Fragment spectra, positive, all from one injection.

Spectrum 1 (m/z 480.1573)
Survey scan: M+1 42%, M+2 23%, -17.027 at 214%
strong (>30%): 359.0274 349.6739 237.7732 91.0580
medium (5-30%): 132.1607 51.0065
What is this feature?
Reads as siloxane background ion. A better scan would help confirm this. Estimated probability 0.93. Elutes at 265 s.

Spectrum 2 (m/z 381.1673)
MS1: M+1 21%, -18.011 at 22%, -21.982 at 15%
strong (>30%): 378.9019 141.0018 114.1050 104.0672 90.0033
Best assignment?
The ion is C21H26NaO5+. Another ion of the same compound would help confirm this. Much of the strong signal is not assigned to this ion. Elutes at 266 s.

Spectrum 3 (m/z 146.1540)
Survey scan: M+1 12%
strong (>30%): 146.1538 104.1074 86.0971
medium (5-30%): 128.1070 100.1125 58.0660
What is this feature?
Losses from the precursor: C3H6 to 104.1074, C2H6O to 100.1125. Assigned ions: 104.1074 C5H14NO+, 86.0971 C5H12N+, 58.0660 C3H8N+. Likely formula C8H19NO ([M+H]+, ion C8H20NO+). Class: Organonitrogen compounds. Estimated probability 0.90. Elutes at 266 s.
Possible structures for C8H19NO [M+H]+ (probability): N-ethyl-N-propylpropan-1-amine oxide, CCC[N+]([O-])(CC)CCC 0.31 | CCCC[N+](C)([O-])CCC (in silico) 0.06 | other 0.63

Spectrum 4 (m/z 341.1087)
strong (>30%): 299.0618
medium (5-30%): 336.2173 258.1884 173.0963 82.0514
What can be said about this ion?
Reads as siloxane background ion. Estimated probability 0.95. Elutes at 267 s.

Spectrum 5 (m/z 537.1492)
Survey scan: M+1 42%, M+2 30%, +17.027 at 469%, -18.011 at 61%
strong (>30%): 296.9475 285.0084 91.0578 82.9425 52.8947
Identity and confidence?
Reads as siloxane background ion. A better scan would help confirm this. Estimated probability 0.93. Elutes at 267 s.

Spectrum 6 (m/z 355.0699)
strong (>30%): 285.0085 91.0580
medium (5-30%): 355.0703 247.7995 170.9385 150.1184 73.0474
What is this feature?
Reads as siloxane background ion. Estimated probability 0.95. Elutes at 268 s.

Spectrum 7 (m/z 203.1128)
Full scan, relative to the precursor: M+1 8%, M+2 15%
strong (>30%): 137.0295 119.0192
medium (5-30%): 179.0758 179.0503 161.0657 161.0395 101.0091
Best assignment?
Probably not a sample metabolite as such: magnesium adduct ion, MgC8H19O4+. Estimated probability 0.80. Elutes at 268 s.

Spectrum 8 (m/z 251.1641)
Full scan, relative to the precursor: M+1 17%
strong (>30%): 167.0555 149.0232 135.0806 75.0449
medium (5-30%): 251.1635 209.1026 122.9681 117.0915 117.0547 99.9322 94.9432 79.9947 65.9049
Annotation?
Fragments: 135.0806 C9H11O+, 117.0915 C6H13O2+, 117.0547 C5H9O3+, 75.0449 C3H7O2+. Best ion formula, uncertain: C15H23O3+. Estimated probability 0.76. Elutes at 269 s.

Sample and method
Organism or sample type: Homo sapiens
MS platform: Thermo Scientific Q Exactive Orbitrap
Sample metadata: treatment: intracerebroventricular transplantation of allogeneic neural stem cells; method: lipidomics positive mode; time: run-in end (before transplantation); clinical group: secondary progressive multiple sclerosis; material: cerebrospinal fluid; time group: REND
Study: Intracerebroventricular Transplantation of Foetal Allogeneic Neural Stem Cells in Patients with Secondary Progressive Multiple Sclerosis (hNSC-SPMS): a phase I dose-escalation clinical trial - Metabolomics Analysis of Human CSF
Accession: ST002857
